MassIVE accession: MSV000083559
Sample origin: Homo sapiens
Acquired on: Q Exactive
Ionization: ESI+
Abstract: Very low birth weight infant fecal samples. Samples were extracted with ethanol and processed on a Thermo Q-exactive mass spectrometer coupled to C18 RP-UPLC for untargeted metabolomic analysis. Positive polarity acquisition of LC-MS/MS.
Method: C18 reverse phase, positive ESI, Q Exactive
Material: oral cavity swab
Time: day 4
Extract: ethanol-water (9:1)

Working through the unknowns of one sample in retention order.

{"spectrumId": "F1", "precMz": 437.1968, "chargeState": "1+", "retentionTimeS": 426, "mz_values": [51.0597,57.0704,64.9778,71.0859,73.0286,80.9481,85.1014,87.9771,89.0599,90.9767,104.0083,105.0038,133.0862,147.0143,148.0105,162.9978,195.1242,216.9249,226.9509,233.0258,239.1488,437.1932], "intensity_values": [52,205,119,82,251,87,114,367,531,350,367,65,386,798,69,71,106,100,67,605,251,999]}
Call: Small ions: 133.0862 C6H13O3+, 89.0599 C4H9O2+, 85.1014 C6H13+, 73.0286 C3H5O2+, 71.0859 C5H11+, 57.0704 C4H9+. No formula scored well. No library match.

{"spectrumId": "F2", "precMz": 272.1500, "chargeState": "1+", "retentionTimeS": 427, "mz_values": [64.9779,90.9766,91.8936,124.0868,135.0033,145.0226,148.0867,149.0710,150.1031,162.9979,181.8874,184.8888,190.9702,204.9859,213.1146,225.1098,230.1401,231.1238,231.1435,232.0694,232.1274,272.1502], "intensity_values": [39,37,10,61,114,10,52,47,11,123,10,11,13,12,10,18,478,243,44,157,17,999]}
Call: Neutral losses: C2H2O to 230.1401. Small ions: 148.0867 C8H10N3+, 124.0868 C6H10N3+. No formula scored well. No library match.

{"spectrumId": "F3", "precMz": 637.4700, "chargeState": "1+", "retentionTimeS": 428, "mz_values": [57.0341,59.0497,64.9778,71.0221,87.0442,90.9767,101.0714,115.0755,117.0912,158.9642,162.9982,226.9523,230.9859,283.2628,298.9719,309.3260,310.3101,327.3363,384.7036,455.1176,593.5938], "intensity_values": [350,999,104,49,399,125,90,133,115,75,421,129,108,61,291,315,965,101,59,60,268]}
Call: Small ions: 117.0912 C6H13O2+, 101.0714 C4H9N2O+, 87.0442 C4H7O2+, 59.0497 C3H7O+, 57.0341 C3H5O+. No formula scored well. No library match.

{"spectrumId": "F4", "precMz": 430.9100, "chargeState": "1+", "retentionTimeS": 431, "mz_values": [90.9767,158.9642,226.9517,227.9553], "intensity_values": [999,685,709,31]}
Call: Reads as inorganic or metal-containing ion.

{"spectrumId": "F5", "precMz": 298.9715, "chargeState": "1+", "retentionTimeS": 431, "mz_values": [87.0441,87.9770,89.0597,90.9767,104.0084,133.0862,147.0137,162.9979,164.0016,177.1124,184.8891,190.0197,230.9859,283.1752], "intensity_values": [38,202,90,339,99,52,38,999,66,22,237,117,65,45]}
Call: Small ions: 89.0597 C4H9O2+. No formula scored well. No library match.

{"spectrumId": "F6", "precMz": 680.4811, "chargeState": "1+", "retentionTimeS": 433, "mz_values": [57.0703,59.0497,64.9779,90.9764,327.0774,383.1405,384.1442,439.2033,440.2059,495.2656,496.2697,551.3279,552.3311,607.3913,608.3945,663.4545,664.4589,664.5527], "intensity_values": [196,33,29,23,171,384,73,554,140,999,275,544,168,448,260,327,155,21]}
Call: Likely Tris(2,4-di-tert-butylphenyl)phosphate, CC(C)(C)c1ccc(OP(=O)(Oc2ccc(C(C)(C)C)cc2C(C)(C)C)Oc2ccc(C(C)(C)C)cc2C(C)(C)C)c(C(C)(C)C)c1 (C42H63O4P, [M+NH4]+). Likely class: Organic phosphoric acids and derivatives.
Chance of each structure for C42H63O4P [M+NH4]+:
Tris(2,4-di-tert-butylphenyl)phosphate, CC(C)(C)c1ccc(OP(=O)(Oc2ccc(C(C)(C)C)cc2C(C)(C)C)Oc2ccc(C(C)(C)C)cc2C(C)(C)C)c(C(C)(C)C)c1, p=0.86
other, p=0.14
Peaks:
663.4545 = C42H64O4P+ (NH3 lost)
607.3913 = C38H56O4P+ (C4H11N lost)
551.3279 = C34H48O4P+
495.2656 = C30H40O4P+
439.2033 = C26H32O4P+
383.1405 = C22H24O4P+
327.0774 = C18H16O4P+
57.0703 = C4H9+ (piece *C(C)(C)C)

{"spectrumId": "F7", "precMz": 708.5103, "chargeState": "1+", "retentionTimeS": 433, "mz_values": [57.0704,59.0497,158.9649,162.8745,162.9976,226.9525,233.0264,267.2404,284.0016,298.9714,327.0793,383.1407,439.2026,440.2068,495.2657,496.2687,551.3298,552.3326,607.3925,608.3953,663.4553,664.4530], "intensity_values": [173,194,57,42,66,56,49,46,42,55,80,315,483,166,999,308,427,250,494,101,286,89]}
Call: Neutral losses: C2H7N to 663.4553. Small ions: 59.0497 C3H7O+, 57.0704 C4H9+. Tentative formulas, best first: C46H66N3O3+ (score 0.09, explains 72%). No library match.

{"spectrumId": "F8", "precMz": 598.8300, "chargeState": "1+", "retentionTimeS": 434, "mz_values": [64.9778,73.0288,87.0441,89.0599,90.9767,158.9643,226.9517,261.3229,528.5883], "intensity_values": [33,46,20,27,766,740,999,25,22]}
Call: Reads as inorganic or metal-containing ion.

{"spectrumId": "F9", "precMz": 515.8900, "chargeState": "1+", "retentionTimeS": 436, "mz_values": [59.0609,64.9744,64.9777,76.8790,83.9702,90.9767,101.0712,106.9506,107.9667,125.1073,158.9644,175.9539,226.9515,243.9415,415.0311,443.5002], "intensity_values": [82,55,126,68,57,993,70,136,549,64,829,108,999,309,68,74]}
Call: Reads as inorganic or metal-containing ion.

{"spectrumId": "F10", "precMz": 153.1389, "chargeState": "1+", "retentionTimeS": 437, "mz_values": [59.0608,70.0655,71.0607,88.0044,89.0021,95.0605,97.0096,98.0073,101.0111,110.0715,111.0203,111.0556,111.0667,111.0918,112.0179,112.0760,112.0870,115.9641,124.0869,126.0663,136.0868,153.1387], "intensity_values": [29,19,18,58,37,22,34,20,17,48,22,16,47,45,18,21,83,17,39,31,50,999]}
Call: Ion formula probably C9H17N2+. A better scan would help confirm this.

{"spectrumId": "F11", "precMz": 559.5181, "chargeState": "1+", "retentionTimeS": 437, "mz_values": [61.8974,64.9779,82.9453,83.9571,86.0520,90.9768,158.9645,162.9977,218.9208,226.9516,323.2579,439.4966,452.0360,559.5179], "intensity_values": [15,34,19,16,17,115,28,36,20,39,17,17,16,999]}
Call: Reads as inorganic or metal-containing ion.

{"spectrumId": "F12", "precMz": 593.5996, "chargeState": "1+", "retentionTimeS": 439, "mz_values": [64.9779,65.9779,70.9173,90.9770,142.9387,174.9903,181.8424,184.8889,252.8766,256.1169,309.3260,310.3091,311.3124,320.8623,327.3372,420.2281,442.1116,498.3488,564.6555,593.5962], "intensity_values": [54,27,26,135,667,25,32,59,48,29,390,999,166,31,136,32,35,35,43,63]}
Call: [M+H]+ of C38H76N2O2; a weak lead is CCCCCCCCCCCCCCCCCC(=O)NCCNC(=O)CCCCCCCCCCCCCCCCC or something close to it. A better scan would help confirm this.
Chance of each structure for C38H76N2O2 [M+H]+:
CCCCCCCCCCCCCCCCCC(=O)NCCNC(=O)CCCCCCCCCCCCCCCCC, p=0.57
other, p=0.43
Peaks:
593.5962 = precursor
327.3372 = C20H43N2O+
310.3091 = C20H40NO+
309.3260 = C20H41N2+

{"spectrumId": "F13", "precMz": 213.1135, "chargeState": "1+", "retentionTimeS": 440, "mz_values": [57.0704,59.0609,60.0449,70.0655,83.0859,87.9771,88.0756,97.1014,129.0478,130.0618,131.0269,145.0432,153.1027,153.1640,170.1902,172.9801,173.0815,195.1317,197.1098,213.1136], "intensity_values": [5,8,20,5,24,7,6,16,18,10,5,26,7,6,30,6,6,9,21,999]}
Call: Ion formula probably C12H13N4+. Another ion of the same compound would help confirm this.

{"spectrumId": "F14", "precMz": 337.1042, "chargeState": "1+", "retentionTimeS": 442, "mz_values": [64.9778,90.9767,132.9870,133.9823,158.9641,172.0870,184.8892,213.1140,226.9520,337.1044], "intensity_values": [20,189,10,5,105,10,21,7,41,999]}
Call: Ion formula probably C18H18NaO5+. Another ion of the same compound would help confirm this.

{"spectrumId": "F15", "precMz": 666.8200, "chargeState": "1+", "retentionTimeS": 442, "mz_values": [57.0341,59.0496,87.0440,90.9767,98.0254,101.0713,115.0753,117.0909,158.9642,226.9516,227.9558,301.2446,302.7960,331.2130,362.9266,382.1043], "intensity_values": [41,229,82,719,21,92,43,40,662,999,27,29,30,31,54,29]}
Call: Reads as inorganic or metal-containing ion.

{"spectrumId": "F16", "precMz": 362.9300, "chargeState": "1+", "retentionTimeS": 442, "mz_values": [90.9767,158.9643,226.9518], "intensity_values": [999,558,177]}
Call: Likely salt cluster ion: C2H9O10SNa6+.

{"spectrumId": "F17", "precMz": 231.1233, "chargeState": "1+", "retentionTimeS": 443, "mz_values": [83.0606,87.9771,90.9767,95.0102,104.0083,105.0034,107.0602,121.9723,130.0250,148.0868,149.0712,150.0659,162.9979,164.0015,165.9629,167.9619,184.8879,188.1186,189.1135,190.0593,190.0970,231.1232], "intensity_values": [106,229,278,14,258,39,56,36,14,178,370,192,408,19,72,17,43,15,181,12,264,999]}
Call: Ion formula probably C12H15N4O+. This spectrum alone may not be enough to confirm it.
Peaks:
231.1232 = precursor
190.0970 = C10H12N3O+ (C2H3N lost)
189.1135 = C10H13N4+ (C2H2O lost)
150.0659 = C7H8N3O+ (C5H7N lost)
149.0712 = C8H9N2O+ (C4H6N2 lost)
148.0868 = C8H10N3+ (C4H5NO lost)
107.0602 = C6H7N2+
83.0606 = C4H7N2+

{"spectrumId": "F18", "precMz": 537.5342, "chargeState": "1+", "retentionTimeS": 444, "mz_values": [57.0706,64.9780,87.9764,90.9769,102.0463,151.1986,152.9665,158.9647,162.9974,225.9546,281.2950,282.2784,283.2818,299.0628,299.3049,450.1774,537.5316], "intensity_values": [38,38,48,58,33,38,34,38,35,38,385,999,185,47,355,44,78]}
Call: [M+H]+ of C34H68N2O2; a weak lead is N-[2-(hexadecanoylamino)ethyl]hexadecanamide, CCCCCCCCCCCCCCCC(=O)NCCNC(=O)CCCCCCCCCCCCCCC or something close to it. Likely class: Fatty Acyls.
Chance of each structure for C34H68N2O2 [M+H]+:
N-[2-(hexadecanoylamino)ethyl]hexadecanamide, CCCCCCCCCCCCCCCC(=O)NCCNC(=O)CCCCCCCCCCCCCCC, p=0.66
other, p=0.34
Peaks:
537.5316 = precursor
299.3049 = C18H39N2O+
282.2784 = C18H36NO+
281.2950 = C18H37N2+

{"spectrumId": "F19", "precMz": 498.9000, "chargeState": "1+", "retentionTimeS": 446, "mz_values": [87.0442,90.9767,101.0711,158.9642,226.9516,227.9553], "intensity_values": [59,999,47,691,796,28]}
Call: Likely salt cluster ion: C7H3O10F6Na6+.

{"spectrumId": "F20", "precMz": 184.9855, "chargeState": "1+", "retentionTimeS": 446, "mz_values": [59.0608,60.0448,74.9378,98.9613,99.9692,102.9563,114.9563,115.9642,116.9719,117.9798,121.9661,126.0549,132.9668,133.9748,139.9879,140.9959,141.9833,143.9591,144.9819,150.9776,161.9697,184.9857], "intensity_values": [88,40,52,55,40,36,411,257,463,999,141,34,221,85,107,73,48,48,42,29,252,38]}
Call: Reads as inorganic or metal-containing ion.

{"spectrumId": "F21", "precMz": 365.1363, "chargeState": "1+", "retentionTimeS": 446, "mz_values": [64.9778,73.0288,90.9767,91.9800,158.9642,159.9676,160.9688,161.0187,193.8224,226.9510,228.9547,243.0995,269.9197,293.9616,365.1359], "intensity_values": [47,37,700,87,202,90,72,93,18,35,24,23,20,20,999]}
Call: The ion is C20H22NaO5+. Another ion of the same compound would help confirm this.

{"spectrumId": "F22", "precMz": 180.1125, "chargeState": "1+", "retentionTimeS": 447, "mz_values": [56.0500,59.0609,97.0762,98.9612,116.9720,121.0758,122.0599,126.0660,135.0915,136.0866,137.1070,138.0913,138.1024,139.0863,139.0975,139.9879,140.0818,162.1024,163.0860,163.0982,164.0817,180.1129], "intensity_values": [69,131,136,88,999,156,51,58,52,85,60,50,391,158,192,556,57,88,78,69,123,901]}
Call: Likely formula C9H13N3O ([M+H]+, ion C9H14N3O+).
